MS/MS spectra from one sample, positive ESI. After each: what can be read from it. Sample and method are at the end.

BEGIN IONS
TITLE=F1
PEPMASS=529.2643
127.0863 44 C6H11N2O+
130.0650 433 C9H8N+
131.0674 60
158.0640 41
215.1377 45 C10H19N2O3+
227.1174 843 C14H15N2O+
228.1201 115
229.1534 491 C11H21N2O3+
255.1122 999 C15H15N2O2+
256.1135 136
283.1073 639 C16H15N2O3+
284.1096 96
380.1611 222
END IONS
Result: Best ion formula, uncertain: C27H37N4O7+. This ion alone may not settle the call. It comes off at 3.0 min.

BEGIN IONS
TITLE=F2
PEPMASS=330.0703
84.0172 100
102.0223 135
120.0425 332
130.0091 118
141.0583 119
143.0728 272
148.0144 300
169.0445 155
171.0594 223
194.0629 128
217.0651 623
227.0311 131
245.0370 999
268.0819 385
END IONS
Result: Formula candidates: C13H11F3N3O4+ (97% of fragment height). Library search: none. It comes off at 2.5 min.

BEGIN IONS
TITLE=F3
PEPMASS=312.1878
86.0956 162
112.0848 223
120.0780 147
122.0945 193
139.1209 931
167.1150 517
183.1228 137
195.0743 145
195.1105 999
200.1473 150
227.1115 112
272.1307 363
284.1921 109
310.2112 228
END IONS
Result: Mass differences fit CO to 284.1921. Low-mass fragments fit 86.0956 C5H12N+. Commonly read as 86.0956 (leucine or isoleucine immonium), though other structures fit. No formula scored well. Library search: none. It comes off at 2.3 min.

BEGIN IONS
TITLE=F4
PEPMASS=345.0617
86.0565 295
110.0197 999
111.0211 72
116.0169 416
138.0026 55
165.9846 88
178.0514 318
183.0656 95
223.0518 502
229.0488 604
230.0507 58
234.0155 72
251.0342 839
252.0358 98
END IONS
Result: Formula candidates: C13H12F3N4O2S+ (93% of fragment height). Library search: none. It comes off at 2.6 min.

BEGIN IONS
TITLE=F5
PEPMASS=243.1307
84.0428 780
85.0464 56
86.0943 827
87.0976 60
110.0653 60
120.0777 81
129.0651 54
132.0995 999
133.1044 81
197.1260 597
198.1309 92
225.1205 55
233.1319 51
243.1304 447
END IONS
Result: Mass differences fit CH2O2 to 197.1260. No formula scored well. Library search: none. It comes off at 2.3 min.

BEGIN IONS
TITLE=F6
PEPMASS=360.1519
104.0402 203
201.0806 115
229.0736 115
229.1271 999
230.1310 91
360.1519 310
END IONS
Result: Formula candidates: C14H28NNaO6P+ (78% of fragment height). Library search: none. It comes off at 2.4 min.

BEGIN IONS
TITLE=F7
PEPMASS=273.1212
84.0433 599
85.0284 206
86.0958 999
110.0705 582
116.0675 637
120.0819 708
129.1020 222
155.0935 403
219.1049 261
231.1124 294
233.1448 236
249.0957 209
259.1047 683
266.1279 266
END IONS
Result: Low-mass fragments fit 86.0958 C5H12N+, 85.0284 C4H5O2+. Commonly read as 86.0958 (leucine or isoleucine immonium), though other structures fit. No formula scored well. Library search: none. It comes off at 1.2 min.

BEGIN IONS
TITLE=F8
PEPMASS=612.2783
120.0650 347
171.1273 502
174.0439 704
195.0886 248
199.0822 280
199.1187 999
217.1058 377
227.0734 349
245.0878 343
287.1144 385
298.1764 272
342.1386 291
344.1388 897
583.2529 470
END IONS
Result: Low-mass fragments fit 120.0650 C4H10NO3+. Formula candidates: C31H43NNaO10+ (90% of fragment height). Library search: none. It comes off at 2.9 min.

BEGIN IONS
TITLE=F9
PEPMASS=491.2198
110.0715 81 C5H8N3+
116.0705 94 C5H10NO2+
129.1015 74 C6H13N2O+
171.0766 76 C7H11N2O3+
182.0463 132
229.1550 648 C11H21N2O3+
230.1558 73
244.1297 72
245.1303 71
246.0451 65
263.0707 136
360.6891 999
361.1896 429 C15H29N4O4S+
361.6914 98
END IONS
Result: Likely formula C20H34N4O8S ([M+H]+, ion C20H35N4O8S+). It comes off at 1.4 min.

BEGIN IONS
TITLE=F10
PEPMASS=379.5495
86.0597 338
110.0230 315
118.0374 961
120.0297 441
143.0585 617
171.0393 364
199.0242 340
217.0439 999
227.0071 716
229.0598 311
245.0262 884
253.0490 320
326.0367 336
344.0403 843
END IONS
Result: Low-mass fragments fit 110.0230 C5H4NO2+, 86.0597 C4H8NO+. No formula scored well. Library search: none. It comes off at 2.7 min.

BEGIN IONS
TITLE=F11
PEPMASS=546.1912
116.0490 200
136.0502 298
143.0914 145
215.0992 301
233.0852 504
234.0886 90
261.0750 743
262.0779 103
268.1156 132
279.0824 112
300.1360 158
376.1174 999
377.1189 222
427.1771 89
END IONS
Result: Low-mass fragments fit 143.0914 C5H11N4O+, 116.0490 C8H6N+. No formula scored well. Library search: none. It comes off at 2.4 min.

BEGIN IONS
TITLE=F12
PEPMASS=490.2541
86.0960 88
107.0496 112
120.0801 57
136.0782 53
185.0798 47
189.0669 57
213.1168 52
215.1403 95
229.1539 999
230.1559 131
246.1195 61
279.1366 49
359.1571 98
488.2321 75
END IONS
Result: Low-mass fragments fit 120.0801 C8H10N+, 107.0496 C7H7O+, 86.0960 C5H12N+. No formula scored well. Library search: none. It comes off at 3.1 min.

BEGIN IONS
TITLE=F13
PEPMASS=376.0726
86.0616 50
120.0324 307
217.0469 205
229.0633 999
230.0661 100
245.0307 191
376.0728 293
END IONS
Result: No formula scored well. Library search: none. It comes off at 2.6 min.

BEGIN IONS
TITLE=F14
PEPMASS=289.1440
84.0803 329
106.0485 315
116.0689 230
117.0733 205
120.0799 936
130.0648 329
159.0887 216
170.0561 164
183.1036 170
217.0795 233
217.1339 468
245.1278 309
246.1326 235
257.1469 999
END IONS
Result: Low-mass fragments fit 130.0648 C9H8N+, 120.0799 C8H10N+, 84.0803 C5H10N+. Commonly read as 130.0648 (indole methylene), 120.0799 (phenylalanine immonium), 84.0803 (lysine or pipecolate immonium), though other structures fit. No formula scored well. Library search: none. It comes off at 1.7 min.

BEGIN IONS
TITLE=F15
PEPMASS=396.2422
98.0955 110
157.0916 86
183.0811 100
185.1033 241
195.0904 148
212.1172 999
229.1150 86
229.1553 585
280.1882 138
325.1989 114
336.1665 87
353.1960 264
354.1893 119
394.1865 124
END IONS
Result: Low-mass fragments fit 98.0955 C6H12N+. No formula scored well. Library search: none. It comes off at 3.0 min.

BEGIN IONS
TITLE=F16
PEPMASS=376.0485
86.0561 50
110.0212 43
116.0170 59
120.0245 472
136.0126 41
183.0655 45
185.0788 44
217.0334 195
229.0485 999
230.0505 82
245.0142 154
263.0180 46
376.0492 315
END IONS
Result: No formula scored well. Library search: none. It comes off at 2.6 min.

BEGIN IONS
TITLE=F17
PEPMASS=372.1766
84.0425 341
86.0963 336 C5H12N+
102.0544 210 C4H8NO2+
129.1022 151 C6H13N2O+
130.0505 76 C5H8NO3+
148.0597 649 C5H10NO4+
149.0639 105
160.0931 76
195.1484 148 C11H19N2O+
197.1295 999
198.1319 86
225.1266 72
284.1385 74
370.2048 74
END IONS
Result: Best ion formula, uncertain: C16H26N3O7+. It comes off at 2.0 min.

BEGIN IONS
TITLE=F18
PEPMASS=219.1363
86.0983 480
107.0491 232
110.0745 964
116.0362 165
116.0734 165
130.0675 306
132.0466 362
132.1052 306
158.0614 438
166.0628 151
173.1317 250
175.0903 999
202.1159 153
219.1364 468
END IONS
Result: The ion at 110.0745 would be the monomer if this is a proton-bound dimer. Low-mass fragments fit 173.1317 C13H17+. No formula scored well. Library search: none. It comes off at 0.6 min.

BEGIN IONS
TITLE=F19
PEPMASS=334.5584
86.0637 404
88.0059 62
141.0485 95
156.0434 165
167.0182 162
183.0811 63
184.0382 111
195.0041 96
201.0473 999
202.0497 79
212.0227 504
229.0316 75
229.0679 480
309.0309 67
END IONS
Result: No formula scored well. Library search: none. It comes off at 2.5 min.

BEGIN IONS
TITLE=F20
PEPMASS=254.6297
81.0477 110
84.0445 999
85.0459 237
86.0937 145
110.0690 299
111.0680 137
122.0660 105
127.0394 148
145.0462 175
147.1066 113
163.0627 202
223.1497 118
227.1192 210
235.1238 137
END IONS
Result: No formula scored well. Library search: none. It comes off at 1.9 min.

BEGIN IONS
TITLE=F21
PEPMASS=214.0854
84.9581 85
115.0538 90 C9H7+ (C4H5NO2 lost)
116.0669 101
120.0759 61
144.0799 55 C10H10N+ (C3H2O2 lost)
154.0621 223
155.0713 220 C11H9N+•
167.0727 340 C12H9N+•
168.0807 999 C12H10N+ (CH2O2 lost)
169.0846 216
170.0930 90
172.0744 64 C11H10NO+ (C2H2O lost)
196.0736 100 C13H10NO+ (H2O lost)
214.0850 497 C13H12NO2+ precursor
END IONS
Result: Likely formula C13H11NO2 ([M+H]+, ion C13H12NO2+). This scan alone may not settle the call. It comes off at 1.6 min.

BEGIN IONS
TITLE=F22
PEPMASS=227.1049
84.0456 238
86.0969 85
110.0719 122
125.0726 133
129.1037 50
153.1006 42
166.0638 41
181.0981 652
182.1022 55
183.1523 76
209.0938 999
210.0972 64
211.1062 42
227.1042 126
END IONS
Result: Composition C15H15O2+; not identified further. This scan alone may not settle the call. It comes off at 0.6 min.

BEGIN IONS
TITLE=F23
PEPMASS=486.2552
84.0419 73
102.0531 75
120.0806 125 C8H10N+
129.0658 146 C5H9N2O2+
147.0749 77
217.1327 112 C13H17N2O+
229.1540 999 C11H21N2O3+
230.1610 154 C9H20N5O2+
240.0969 183 C10H14N3O4+
244.1276 256 C10H18N3O4+
245.1282 188 C14H17N2O2+
258.1072 101 C10H16N3O5+
341.1807 142 C15H25N4O5+
484.2819 96
END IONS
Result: Likely formula C21H35N5O8 ([M+H]+, ion C21H36N5O8+). It comes off at 1.2 min.
Chance of each structure for C21H35N5O8 [M+H]+: CCC(C)C(NC(=O)C1CCCN1C(=O)C(CCC(N)=O)NC(=O)C(N)CCC(=O)O)C(=O)O (in silico): 6%; CC(C)CC(NC(=O)C1CCCN1C(=O)C(CCC(N)=O)NC(=O)C(N)CCC(=O)O)C(=O)O (in silico): 5%; none of these: 89%

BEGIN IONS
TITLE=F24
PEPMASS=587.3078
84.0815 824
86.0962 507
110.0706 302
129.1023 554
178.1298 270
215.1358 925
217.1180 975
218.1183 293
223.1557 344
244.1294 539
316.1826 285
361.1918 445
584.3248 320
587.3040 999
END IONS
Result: Low-mass fragments fit 86.0962 C5H12N+, 84.0815 C5H10N+. Commonly read as 86.0962 (leucine or isoleucine immonium), 84.0815 (lysine or pipecolate immonium), though other structures fit. No formula scored well. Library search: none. It comes off at 1.2 min.

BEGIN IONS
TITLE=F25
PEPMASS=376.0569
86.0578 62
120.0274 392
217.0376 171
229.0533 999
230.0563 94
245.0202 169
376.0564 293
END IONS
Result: No formula scored well. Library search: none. It comes off at 2.6 min.

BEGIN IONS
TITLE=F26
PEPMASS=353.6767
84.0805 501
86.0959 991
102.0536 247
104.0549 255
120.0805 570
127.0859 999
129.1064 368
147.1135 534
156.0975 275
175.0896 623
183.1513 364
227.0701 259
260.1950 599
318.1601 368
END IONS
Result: Low-mass fragments fit 120.0805 C8H10N+, 102.0536 C4H8NO2+, 86.0959 C5H12N+, 84.0805 C5H10N+. Commonly read as 120.0805 (phenylalanine immonium), 86.0959 (leucine or isoleucine immonium), 84.0805 (lysine or pipecolate immonium), though other structures fit. No formula scored well. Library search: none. It comes off at 1.2 min.

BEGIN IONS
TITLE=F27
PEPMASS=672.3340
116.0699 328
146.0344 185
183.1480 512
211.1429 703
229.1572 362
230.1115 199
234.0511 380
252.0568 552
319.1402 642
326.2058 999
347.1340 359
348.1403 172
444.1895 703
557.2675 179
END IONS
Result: Low-mass fragments fit 116.0699 C5H10NO2+. No formula scored well. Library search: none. It comes off at 3.1 min.

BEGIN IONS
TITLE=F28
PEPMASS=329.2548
106.0520 45 C6H6N2+•
112.0888 66
114.1018 45 C5H12N3+
115.0873 74 C5H11N2O+
116.0705 147 C5H10NO2+
158.0910 225 C6H12N3O2+
175.1195 191
190.0631 108
208.0722 70
236.0708 50
270.2036 48
303.1438 80
311.2498 39
329.2544 999 C16H33N4O3+ precursor
END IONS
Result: Likely formula C16H32N4O3 ([M+H]+, ion C16H33N4O3+). It comes off at 3.0 min.
Chance of each structure for C16H32N4O3 [M+H]+: C10:0 N-Acyl Arginine, CCCCCCCCCC(=O)NC(CCCNC(=N)N)C(=O)O (in silico): 11%; none of these: 89%

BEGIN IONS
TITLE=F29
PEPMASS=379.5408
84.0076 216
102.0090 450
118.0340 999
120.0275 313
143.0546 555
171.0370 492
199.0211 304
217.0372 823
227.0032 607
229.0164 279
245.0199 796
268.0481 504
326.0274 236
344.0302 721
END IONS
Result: Low-mass fragments fit 84.0076 C3H2NO2+. No formula scored well. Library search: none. It comes off at 2.7 min.

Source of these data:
Study organism: Homo sapiens
Acquired on: maXis
Medium: tryptic soy broth
Extract: SPE, 100% methanol elution
Material: culture supernatant
Strain: Bifidobacterium sp. 12 1 47BFAA
Method: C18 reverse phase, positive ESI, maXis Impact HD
Setting: anaerobic
Data set: HMP cultures full set
Keywords: bacteria, cultures, gut
